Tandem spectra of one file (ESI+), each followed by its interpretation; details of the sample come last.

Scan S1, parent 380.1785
94.9808,6%;97.0979,9%;98.1030,8%;105.0341,7% = C7H5O+;107.0486,9% = C7H7O+;107.0846,10% = C8H11+;125.0939,31%;126.0954,6%;145.0991,7% = C11H13+;148.0470,14%;153.0870,8% = C4H13N2O4+;171.0990,88%;172.1045,51%;173.1045,8%;175.0239,7% = C6H7O6+;185.1187,6%;189.0013,6%;189.1110,100% = C9H17O4+;190.1129,43%;191.1157,7%;206.0905,9% = C10H12N3O2+;225.1347,8%;237.1273,8% = C17H17O+;245.0649,6%;248.1376,37% = C13H18N3O2+;250.0910,7%;251.1328,8%;271.1025,8%;285.1046,7% = C12H17N2O6+ loss of C6H9N;285.1364,7%;307.1562,8%;308.1152,7%;309.1351,7% = C16H21O6+ loss of C2H5N3;362.1415,7%;365.8892,9%;380.1767,10% = C18H26N3O6+ precursor.
Result: Ion C18H26N3O6+, likely [M+H]+ of C18H25N3O6; structure open. (p = 0.70). RT 3.0 min.
Ranked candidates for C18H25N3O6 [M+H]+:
- CCCCCC(=O)Cc1cnc2ccn(C3OC(CO)C(O)C3O)c(=O)n12, p=52%
- not listed, p=48%

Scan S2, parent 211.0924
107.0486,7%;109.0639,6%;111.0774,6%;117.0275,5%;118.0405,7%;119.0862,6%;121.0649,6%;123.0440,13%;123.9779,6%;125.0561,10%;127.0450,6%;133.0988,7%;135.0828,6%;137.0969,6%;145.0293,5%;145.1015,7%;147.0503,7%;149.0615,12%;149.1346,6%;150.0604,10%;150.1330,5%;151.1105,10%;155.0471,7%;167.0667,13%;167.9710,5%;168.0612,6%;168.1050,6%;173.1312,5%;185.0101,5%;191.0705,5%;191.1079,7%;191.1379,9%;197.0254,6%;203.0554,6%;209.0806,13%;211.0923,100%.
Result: The ion is C9H16NaO4+. Another ion of the same compound would help confirm this. RT 3.0 min.

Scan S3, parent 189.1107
91.0521,5% = C7H7+ loss of C2H10O4;97.0999,30% = C7H13+ loss of C2H4O4;98.1011,3%;101.0944,3%;105.0748,3%;107.0854,17% = C8H11+ loss of CH6O4;111.0807,4%;115.0486,3%;117.0670,5%;123.0764,3%;125.0951,100% = C8H13O+ loss of CH2O2 + H2O;125.1206,3%;126.0975,13%;127.0987,3%;133.0987,4%;135.0786,6% = C9H11O+ loss of 3 H2O;141.0883,4%;143.0565,3%;143.1058,6% = C8H15O2+ loss of CH2O2;144.1082,2%;153.0887,2%;167.9813,3%;171.0996,46% = C9H15O3+ loss of H2O;172.1004,6%;173.1064,3%;173.1587,4%;187.1189,5%;189.1118,29% = C9H17O4+ precursor.
Result: [M+H]+ of C9H16O4, probably Azelaic acid, O=C(O)CCCCCCCC(=O)O. Likely class: Fatty Acyls. (p = 0.75). RT 3.1 min.
Ranked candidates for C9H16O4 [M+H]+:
- Azelaic acid, O=C(O)CCCCCCCC(=O)O, p=75%
- not listed, p=25%

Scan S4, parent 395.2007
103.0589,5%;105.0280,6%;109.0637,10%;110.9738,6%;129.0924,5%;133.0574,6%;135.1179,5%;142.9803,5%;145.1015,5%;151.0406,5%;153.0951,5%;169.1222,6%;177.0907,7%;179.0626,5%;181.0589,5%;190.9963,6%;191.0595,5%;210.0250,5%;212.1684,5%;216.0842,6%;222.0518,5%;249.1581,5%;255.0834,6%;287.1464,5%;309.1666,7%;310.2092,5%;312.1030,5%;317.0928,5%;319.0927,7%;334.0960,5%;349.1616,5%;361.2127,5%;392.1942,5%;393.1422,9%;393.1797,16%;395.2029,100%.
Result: Tentative composition C19H32NaO7+. Another ion of the same compound would help confirm this. RT 3.1 min.

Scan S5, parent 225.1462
99.0424,13% = C5H7O2+;107.0467,5% = C7H7O+;109.0984,19%;111.0445,13% = C6H7O2+;115.0536,5% = C9H7+;121.1006,9% = C9H13+;123.0788,8% = C8H11O+;125.0917,5%;131.0856,6% = C10H11+ loss of C3H10O3;135.0811,7% = C9H11O+ loss of C4H10O2;137.0957,12% = C9H13O+ loss of C4H8O2;138.1030,9%;139.0768,9%;147.1154,5% = C11H15+ loss of C2H6O3;149.0954,12% = C10H13O+ loss of C3H8O2;151.0357,6%;153.1271,12% = C10H17O+ loss of C3H4O2;154.1349,7%;164.1154,9%;165.0881,7%;165.1254,10% = C11H17O+ loss of C2H4O2;167.0703,5% = C9H11O3+ loss of C4H10;167.1055,10% = C10H15O2+ loss of C3H6O;173.1334,6%;177.0471,5%;181.1177,15%;183.1300,6%;189.1252,8% = C13H17O+ loss of 2 H2O;193.0859,5%;207.0992,12%;207.1361,100% = C13H19O2+ loss of H2O;208.1400,18%;209.1545,7%;223.0983,10%;223.1283,8%;225.1457,20% = C13H21O3+ precursor.
Result: Ion C13H21O3+, likely [M+H]+ of C13H20O3; structure open. A better scan would help confirm this. (p = 0.72). RT 3.1 min.

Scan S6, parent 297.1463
94.0367,10%;105.0683,11% = C8H9+;107.0476,60% = C7H7O+;107.0878,10%;112.0846,10%;113.0739,12%;115.0508,10%;116.0745,13%;123.0389,11%;133.0646,100% = C9H9O+;134.0717,12%;135.0786,31% = C9H11O+;136.0416,10%;137.0941,11% = C9H13O+;142.0760,16%;152.0661,11%;155.0298,10%;159.1154,13% = C12H15+;165.0915,12% = C10H13O2+;177.0893,17% = C11H13O2+;183.0951,10%;187.0086,10%;191.9758,11%;194.1609,10%;201.0724,12%;223.0800,11%;233.1823,11%;237.0928,17%;257.2432,11%;258.0770,10%;260.0899,10%;275.2495,11%;277.1428,11%;277.1725,11%;282.1765,30%;295.1511,13%.
Result: Tentative composition C19H21O3+. A better scan would help confirm this. (p = 0.88). RT 3.2 min.

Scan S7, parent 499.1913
121.0293,6% = C7H5O2+;127.1100,9% = C8H15O+;134.0612,6%;139.0799,6%;153.0189,6% = C7H5O4+;167.0627,12%;177.0974,7%;180.1078,7%;181.0466,10%;189.0970,8%;193.0787,8%;207.0621,6%;210.1057,6%;219.0991,7%;221.0576,8%;223.0009,7%;237.0111,6%;254.1856,6%;265.0836,6%;277.1891,7%;281.1288,7% = C22H17+;283.1519,6%;310.0447,6%;317.1637,11%;337.1024,23% = C18H18NaO5+;338.1085,11%;352.1736,6%;383.1718,6% = C19H27O8+;400.1488,7%;462.2163,6%;482.2535,7%;496.2862,9%;496.6861,13%;497.1647,14%;497.2768,8%;499.1918,100% = C25H32NaO9+ precursor.
Result: [M+Na]+ of C25H32O9; a weak lead is O=C(CCc1ccc(O)cc1)CC(CCc1ccc(O)cc1)OC1OC(CO)C(O)C(O)C1O or something close to it. Likely class: Diarylheptanoids. Another ion of the same compound would help confirm this. (p = 0.54). RT 3.2 min.

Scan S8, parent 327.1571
95.0467,16% = C6H7O+;103.0536,22% = C8H7+;107.0487,19% = C7H7O+;115.0533,21% = C9H7+;122.0346,26%;133.0650,33% = C9H9O+;137.0585,83% = C8H9O2+;138.0612,18%;149.0565,14%;155.1118,10%;157.1028,11%;159.1187,11%;163.0348,9%;163.0739,100% = C10H11O2+;164.0756,15%;165.0890,11% = C10H13O2+;166.0953,10%;167.1038,21% = C10H15O2+;181.1212,9% = C11H17O2+;187.0765,13% = C12H11O2+;203.1052,16% = C13H15O2+;254.0969,9%;263.1075,22% = C18H15O2+ loss of C2H8O2;266.1380,9%;278.1465,10%;285.2774,25%;289.1490,12%;291.1907,11%;293.2166,10%;295.1287,60% = C19H19O3+ loss of CH4O;309.2050,14%;311.1419,12%;323.0149,10%;325.1630,24%;325.1966,64%;327.1581,58% = C20H23O4+ precursor.
Result: Tentative composition C20H23O4+. (p = 0.87). RT 3.2 min.
Ranked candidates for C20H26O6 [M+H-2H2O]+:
- Secoisolariciresinol, COc1cc(CC(CO)C(CO)Cc2ccc(O)c(OC)c2)ccc1O, p=25%
- not listed, p=75%

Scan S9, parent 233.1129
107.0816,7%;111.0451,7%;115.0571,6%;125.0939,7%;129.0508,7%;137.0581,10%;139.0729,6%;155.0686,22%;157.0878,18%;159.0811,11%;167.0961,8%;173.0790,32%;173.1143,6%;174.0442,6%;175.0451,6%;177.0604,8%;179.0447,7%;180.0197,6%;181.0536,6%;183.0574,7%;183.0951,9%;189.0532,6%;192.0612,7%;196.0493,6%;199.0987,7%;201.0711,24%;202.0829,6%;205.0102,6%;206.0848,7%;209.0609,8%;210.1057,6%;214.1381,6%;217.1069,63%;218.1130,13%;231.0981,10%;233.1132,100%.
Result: The ion is C12H18NaO3+. Another ion of the same compound would help confirm this. Much of the strong signal is not assigned to this ion. RT 3.2 min.

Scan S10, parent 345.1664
102.0903,3%;103.0522,6% = C8H7+;105.0330,30% = C7H5O+;106.0357,7%;107.0495,5% = C7H7O+;115.0507,7%;121.0638,5% = C8H9O+;122.0360,21%;123.0404,6%;131.0456,4%;133.0617,16%;134.0715,5%;137.0585,100% = C8H9O2+;138.0613,7%;144.0569,4%;145.0648,6% = C10H9O+;147.0429,7% = C9H7O2+;151.0734,7% = C9H11O2+;162.0918,4%;163.0738,86% = C10H11O2+;164.0760,4%;175.0744,4%;185.1160,5% = C10H17O3+;203.1057,7% = C13H15O2+;235.1037,4%;241.0130,4%;259.2025,4%;263.1028,5% = C18H15O2+ loss of C2H10O3;295.1345,10% = C19H19O3+ loss of CH6O2;296.1452,7%;299.0927,4%;300.0789,3%;303.1726,3%;311.1014,4%;312.1346,5%;327.1551,12% = C20H23O4+ loss of H2O.
Result: Tentative composition C20H25O5+. A better scan would help confirm this. (p = 0.87). RT 3.2 min.
Ranked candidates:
- Secoisolariciresinol, COc1cc(CC(CO)C(CO)Cc2ccc(O)c(OC)c2)ccc1O as [M+H-H2O]+, p=20%
- 3,4-Divanillyltetrahydrofuran, COc1cc(CC2COCC2Cc2ccc(O)c(OC)c2)ccc1O as [M+H]+, p=15%
- not listed, p=65%

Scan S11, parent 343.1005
103.0528,4% = C8H7+;105.0331,52% = C7H5O+;106.0356,8%;106.9602,5%;107.0456,4%;109.1010,4% = C8H13+;121.0642,8% = C8H9O+;127.0366,4% = C6H7O3+;132.9733,6%;137.0587,14% = C8H9O2+;145.0560,4%;149.0583,7% = C9H9O2+;150.9807,8%;153.0532,4% = C8H9O3+;155.0649,5%;156.0737,6%;163.0737,100% = C10H11O2+;164.0768,19%;181.0478,40% = C9H9O4+;189.0750,5% = C8H13O5+;199.0576,7% = C9H11O5+;201.0751,4% = C9H13O5+;209.1097,5%;211.0957,8% = C11H15O4+;230.0645,8%;238.0555,16%;238.1126,5%;238.9924,5%;265.0103,9%;267.1549,7%;283.0265,14%;325.0925,11% = C15H17O8+ loss of H2O;327.1334,5%;331.1227,4%;340.1703,4%;341.1867,8%.
Result: Ion C15H19O9+, likely [M+H-H2O]+ of C15H20O10; structure open. A better scan would help confirm this. (p = 0.73). RT 3.2 min.
Ranked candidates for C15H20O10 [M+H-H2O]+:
- COc1cc(C(=O)OCC2OC(O)C(O)C(O)C2O)cc(OC)c1O, p=25%
- Benzoic acid + 1O, 2MeO, O-Hex, COc1cc(C(=O)OC2OC(CO)C(O)C(O)C2O)cc(OC)c1O, p=7%
- Glucosyringic acid, COc1cc(C(=O)O)cc(OC)c1OC1OC(CO)C(O)C(O)C1O, p=6%
- not listed, p=62%

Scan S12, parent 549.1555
125.0961,4%;143.0825,4%;147.1081,4%;150.9843,5% = CH4NaO7+;151.0417,5%;179.0713,4%;181.0475,11%;185.0696,4%;189.1324,4%;195.0622,4%;197.0115,4%;211.0057,5%;219.1284,4%;233.0770,18%;234.0817,5%;238.1019,4%;249.0419,4%;289.1150,4% = C18H18NaO2+;295.0510,4%;325.1156,4%;337.1026,100% = C18H18NaO5+;338.1039,26%;357.0593,4%;359.1172,5% = C12H23O12+;365.1241,7%;396.1458,4%;429.1186,4%;444.1990,4%;446.1748,4%;446.2108,5%;449.1531,4%;474.3961,5%;532.2275,4%;535.3096,4%;542.5837,5%;549.1542,26% = C24H30NaO13+ precursor.
Result: Tentative composition C24H30NaO13+. Another ion of the same compound would help confirm this. (p = 0.75). RT 3.2 min.

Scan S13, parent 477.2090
142.0759,4%;151.0377,4% = C8H7O3+;171.0823,5%;181.0665,4%;189.0682,6% = C15H9+;197.0587,5% = C13H9O2+;199.0711,6%;201.0682,4% = C16H9+;205.0714,5% = C8H13O6+;206.1046,4%;209.1125,4%;211.0744,13% = C14H11O2+;218.0739,7%;219.0735,8%;220.0792,7%;223.0757,20% = C15H11O2+;225.0900,5% = C15H13O2+;234.0977,9%;235.0777,10% = C9H15O7+;237.0876,16% = C16H13O2+;250.0657,4%;251.0992,11%;264.0905,4%;265.1405,12% = C15H21O4+;268.1561,5%;279.1365,81% = C19H19O2+;280.1396,11%;282.0627,4%;291.1364,4%;297.1466,100% = C19H21O3+;298.1504,31%;299.1524,6%;313.0999,11%;315.0778,6%;315.1562,4% = C19H23O4+;327.1567,4% = C20H23O4+.
Result: Tentative composition C25H33O9+. A better scan would help confirm this. (p = 0.79). RT 3.3 min.

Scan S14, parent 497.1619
95.0525,3%;108.0203,5%;110.0305,5%;125.0599,14% = C7H9O2+;137.0579,3%;149.1043,4%;151.0374,100% = C8H7O3+;152.0395,9%;152.0734,4%;153.0541,11% = C8H9O3+;154.0591,5%;169.0488,15% = C8H9O4+;179.0314,6% = C9H7O4+;185.0791,26% = C9H13O4+;186.0880,7%;188.9876,3%;253.0721,8% = C12H13O6+;275.0819,4%;276.0879,5%;279.1336,7% = C19H19O2+;281.1353,6% = C15H21O5+;283.1391,5% = C11H23O8+;289.1432,5% = C17H21O4+;295.0782,17% = C14H15O7+;296.0822,4%;297.1174,4%;297.1475,5% = C19H21O3+;311.1343,3%;313.0898,24% = C14H17O8+;314.0909,7%;315.1039,7% = C14H19O8+;315.1580,4%;337.1029,4% = C20H17O5+;410.1854,6%;495.2253,6%;495.2674,7%.
Result: [M+H]+ of C23H28O12; a weak lead is COc1cc(C(=O)OCC2OC(Oc3cc(OC)c(OC)c(OC)c3)C(O)C(O)C2O)ccc1O or something close to it. (p = 0.52). RT 3.3 min.
Ranked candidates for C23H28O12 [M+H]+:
- COc1cc(C(=O)OCC2OC(Oc3cc(OC)c(OC)c(OC)c3)C(O)C(O)C2O)ccc1O, p=35%
- not listed, p=65%

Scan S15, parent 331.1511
105.0301,8%;115.0528,6% = C9H7+;122.0331,4%;137.0590,11% = C8H9O2+;149.0585,100% = C9H9O2+;150.0626,5%;151.0430,4%;151.0748,11% = C9H11O2+;157.0646,7% = C11H9O+;163.0712,8%;179.1075,5% = C11H15O2+;181.0805,4%;182.0715,5%;185.0542,4%;189.0893,7% = C12H13O2+;190.0901,4%;194.0777,4%;196.0715,4%;202.0772,5%;208.0501,7%;209.1171,4%;213.1093,7% = C11H17O4+;221.0971,4% = C16H13O+;223.0713,4%;236.9864,4%;242.1593,4%;253.0773,5%;255.0974,10% = C16H15O3+ loss of C3H8O2;257.1833,5%;265.1481,5%;265.1967,4%;277.1787,15%;285.1104,7% = C17H17O4+ loss of C2H6O;287.1244,20% = C17H19O4+ loss of C2H4O;293.1893,4%;313.1375,4%.
Result: Tentative composition C19H23O5+. A better scan would help confirm this. (p = 0.84). RT 3.3 min.

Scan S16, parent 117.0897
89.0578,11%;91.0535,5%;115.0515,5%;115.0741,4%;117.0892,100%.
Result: The ion is C6H13O2+. A better scan would help confirm this. RT 3.4 min.

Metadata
Sample origin: Homo sapiens
MS platform: maXis
This injection: material: skin swab
Study: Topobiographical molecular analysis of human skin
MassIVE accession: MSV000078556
